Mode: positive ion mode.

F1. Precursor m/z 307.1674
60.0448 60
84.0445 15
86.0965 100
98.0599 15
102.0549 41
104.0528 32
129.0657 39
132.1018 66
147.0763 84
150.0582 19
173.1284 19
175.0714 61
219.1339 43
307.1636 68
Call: Ranked ion formulas (unconfirmed): C13H27N2O4S+ (90% of fragment height). The first would be C13H26N2O4S as [M+H]+. Assuming C13H27N2O4S+: peaks explained: 219.1339 C9H19N2O4+, 175.0714 C6H11N2O4+, 173.1284 C8H17N2O2+, 150.0582 C5H12NO2S+, 147.0763 C5H11N2O3+, 132.1018 C6H14NO2+, 129.0657 C5H9N2O2+, 104.0528 C4H10NS+, 102.0549 C4H8NO2+, 98.0599 C5H8NO+, 86.0965 C5H12N+, 84.0445 C4H6NO+, 60.0448 C2H6NO+. RT 0.8 min.

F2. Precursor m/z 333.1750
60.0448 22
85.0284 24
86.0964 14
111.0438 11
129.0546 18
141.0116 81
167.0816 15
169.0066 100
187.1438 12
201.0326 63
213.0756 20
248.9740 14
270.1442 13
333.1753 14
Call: Fragments with one fitting formula: 167.0816 C8H11N2O2+, 129.0546 C6H9O3+, 111.0438 C6H7O2+, 86.0964 C5H12N+, 85.0284 C4H5O2+, 60.0448 C2H6NO+. RT 0.8 min.

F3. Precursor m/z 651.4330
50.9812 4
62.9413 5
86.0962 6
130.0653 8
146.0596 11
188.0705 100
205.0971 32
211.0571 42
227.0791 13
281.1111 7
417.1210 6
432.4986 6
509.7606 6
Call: Fragments with one fitting formula: 130.0653 C9H8N+, 86.0962 C5H12N+. Ranked ion formulas (unconfirmed): C37H60N2NaO6+ (76% of fragment height). RT 0.9 min.

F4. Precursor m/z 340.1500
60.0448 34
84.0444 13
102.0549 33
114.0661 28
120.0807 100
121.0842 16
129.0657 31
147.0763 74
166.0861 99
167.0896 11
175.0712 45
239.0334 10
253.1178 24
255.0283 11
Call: [M+H]+ of C15H21N3O6; a weak lead is Ser-Ser-Phe, NC(CO)C(=O)NC(CO)C(=O)NC(Cc1ccccc1)C(=O)O or something close to it. Class: Polypeptides. RT 1.0 min.
Structure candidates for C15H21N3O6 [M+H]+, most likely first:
  0.58 Ser-Ser-Phe, NC(CO)C(=O)NC(CO)C(=O)NC(Cc1ccccc1)C(=O)O
  0.42 not listed
Peaks:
  60.0448 C2H6NO+
  84.0444 C4H6NO+
  102.0549 C4H8NO2+
  114.0661 C4H8N3O+
  120.0807 C8H10N+
  129.0657 C5H9N2O2+
  147.0763 C5H11N2O3+
  166.0861 C9H12NO2+
  175.0712 C6H11N2O4+
  253.1178 C12H17N2O4+

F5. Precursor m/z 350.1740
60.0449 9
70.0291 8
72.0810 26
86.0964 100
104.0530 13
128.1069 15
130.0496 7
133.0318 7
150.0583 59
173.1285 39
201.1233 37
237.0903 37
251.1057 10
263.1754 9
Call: [M+H]+ of C14H27N3O5S; a weak lead is Ile-Ser-Met, CCC(C)C(N)C(=O)NC(CO)C(=O)NC(CCSC)C(=O)O or something close to it. Class: Polypeptides. RT 1.0 min.
Structure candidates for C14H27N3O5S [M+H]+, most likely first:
  0.51 Ile-Ser-Met, CCC(C)C(N)C(=O)NC(CO)C(=O)NC(CCSC)C(=O)O
  0.49 not listed
Peaks:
  60.0449 C2H6NO+
  70.0291 C3H4NO+
  72.0810 C4H10N+
  86.0964 C5H12N+
  104.0530 C4H10NS+
  128.1069 C7H14NO+
  130.0496 C5H8NO3+
  133.0318 C5H9O2S+
  150.0583 C5H12NO2S+
  173.1285 C8H17N2O2+
  201.1233 C9H17N2O3+
  237.0903 C8H17N2O4S+
  251.1057 C9H19N2O4S+

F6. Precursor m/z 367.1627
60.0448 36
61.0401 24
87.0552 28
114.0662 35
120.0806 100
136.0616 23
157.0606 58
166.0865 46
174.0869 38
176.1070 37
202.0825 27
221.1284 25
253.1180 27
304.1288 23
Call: Fragments with one fitting formula: 174.0869 C6H12N3O3+, 166.0865 C9H12NO2+, 157.0606 C6H9N2O3+, 136.0616 C5H6N5+, 120.0806 C8H10N+, 114.0662 C4H8N3O+, 87.0552 C3H7N2O+, 60.0448 C2H6NO+. RT 1.1 min.

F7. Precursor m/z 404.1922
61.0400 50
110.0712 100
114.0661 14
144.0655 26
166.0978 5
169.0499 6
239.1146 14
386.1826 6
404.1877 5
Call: Ion formula probably C19H26N5O5+. RT 1.1 min.
Structure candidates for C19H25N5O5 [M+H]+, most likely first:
  0.24 CC(O)C(NC(=O)C(N)Cc1cnc[nH]1)C(=O)NC(Cc1ccccc1)C(=O)O
  0.06 CC(O)C(N)C(=O)NC(Cc1cnc[nH]1)C(=O)NC(Cc1ccccc1)C(=O)O
  0.70 not listed
Peaks:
  110.0712 C5H8N3+
  114.0661 C4H8N3O+
  144.0655 C6H10NO3+
  166.0978 C8H12N3O+
  239.1146 C10H15N4O3+
  386.1826 C19H24N5O4+

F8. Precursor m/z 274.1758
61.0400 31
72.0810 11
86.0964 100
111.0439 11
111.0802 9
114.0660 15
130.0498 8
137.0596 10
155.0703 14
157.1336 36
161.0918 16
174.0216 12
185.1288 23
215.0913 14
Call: Ion formula probably C12H24N3O4+. Another ion of the same compound would help confirm this. RT 1.2 min.
Peaks:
  72.0810 C4H10N+
  86.0964 C5H12N+
  111.0439 C6H7O2+
  111.0802 C7H11O+
  114.0660 C4H8N3O+
  130.0498 C5H8NO3+
  137.0596 C8H9O2+
  155.0703 C8H11O3+
  157.1336 C8H17N2O+
  161.0918 C6H13N2O3+
  185.1288 C9H17N2O2+

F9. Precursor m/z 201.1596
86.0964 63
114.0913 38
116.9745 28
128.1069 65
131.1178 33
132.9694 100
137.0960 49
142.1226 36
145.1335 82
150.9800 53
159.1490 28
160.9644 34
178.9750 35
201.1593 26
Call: Ion C10H21N2O2+, likely [M+H]+ of C10H20N2O2; structure open. Class: Carboxylic acids and derivatives. RT 1.2 min.
Peaks:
  86.0964 C5H12N+
  114.0913 C6H12NO+
  128.1069 C7H14NO+
  131.1178 C6H15N2O+
  137.0960 C9H13O+
  142.1226 C8H16NO+
  145.1335 C7H17N2O+
  159.1490 C8H19N2O+
  201.1593 precursor

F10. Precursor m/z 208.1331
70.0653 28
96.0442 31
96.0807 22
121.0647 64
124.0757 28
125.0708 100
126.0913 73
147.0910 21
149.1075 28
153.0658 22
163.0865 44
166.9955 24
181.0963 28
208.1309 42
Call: Ion formula probably C12H18NO2+. RT 1.2 min.
Peaks:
  70.0653 C4H8N+
  96.0442 C5H6NO+
  96.0807 C6H10N+
  121.0647 C8H9O+
  124.0757 C7H10NO+
  126.0913 C7H12NO+
  208.1309 precursor

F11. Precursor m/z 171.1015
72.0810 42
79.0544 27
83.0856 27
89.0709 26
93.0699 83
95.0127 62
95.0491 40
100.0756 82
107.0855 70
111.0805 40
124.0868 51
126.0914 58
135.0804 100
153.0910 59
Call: Precursor loses H2O to 153.0910, 2 H2O to 135.0804, C2H4O2 to 111.0805, CH2O2 + H2O to 107.0855. Fragments with one fitting formula: 126.0914 C7H12NO+, 124.0868 C6H10N3+, 111.0805 C7H11O+, 107.0855 C8H11+, 100.0756 C5H10NO+, 95.0491 C6H7O+, 93.0699 C7H9+, 83.0856 C6H11+, 79.0544 C6H7+. RT 1.3 min.

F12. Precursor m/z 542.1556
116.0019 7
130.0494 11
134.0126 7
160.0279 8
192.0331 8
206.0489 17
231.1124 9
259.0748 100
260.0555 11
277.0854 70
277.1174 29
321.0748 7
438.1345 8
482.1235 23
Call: Fragments with one fitting formula: 130.0494 C5H8NO3+. Ranked ion formulas (unconfirmed): C24H29N3NaO8S+ (100% of fragment height). RT 1.5 min.

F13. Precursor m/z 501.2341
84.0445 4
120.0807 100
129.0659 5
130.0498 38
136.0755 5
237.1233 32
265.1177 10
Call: Fragments with one fitting formula: 136.0755 C8H10NO+, 130.0498 C5H8NO3+, 120.0807 C8H10N+. Ranked ion formulas (unconfirmed): C25H33N4O7+ (100% of fragment height). RT 1.6 min.

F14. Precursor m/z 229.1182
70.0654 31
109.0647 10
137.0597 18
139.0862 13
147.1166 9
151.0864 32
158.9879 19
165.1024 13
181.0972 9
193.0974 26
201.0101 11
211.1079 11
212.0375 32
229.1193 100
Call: Ion C10H17N2O4+, likely [M+H]+ of C10H16N2O4; structure open. RT 1.7 min.
Peaks:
  70.0654 C4H8N+
  109.0647 C7H9O+
  137.0597 C8H9O2+
  139.0862 C7H11N2O+
  151.0864 C8H11N2O+
  165.1024 C9H13N2O+
  181.0972 C9H13N2O2+
  193.0974 C10H13N2O2+
  211.1079 C10H15N2O3+
  229.1193 precursor

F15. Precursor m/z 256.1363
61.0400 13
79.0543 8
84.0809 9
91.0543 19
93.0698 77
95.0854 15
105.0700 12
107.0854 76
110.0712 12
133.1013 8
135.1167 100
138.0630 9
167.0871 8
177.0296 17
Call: Ion formula probably C13H22NO2S+. RT 1.8 min.
Peaks:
  79.0543 C6H7+
  84.0809 C5H10N+
  91.0543 C7H7+
  93.0698 C7H9+
  95.0854 C7H11+
  105.0700 C8H9+
  107.0854 C8H11+
  133.1013 C10H13+
  135.1167 C10H15+

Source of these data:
Source: Homo sapiens
MS platform: Q Exactive
Study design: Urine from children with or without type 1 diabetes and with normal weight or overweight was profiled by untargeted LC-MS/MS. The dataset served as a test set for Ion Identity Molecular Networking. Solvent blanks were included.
Run details: method: C18 RP-UHPLC, positive mode, Q Exactive; clinical group: type 1 diabetes, overweight; material: urine
Dataset: IIN - Seed Urine Data
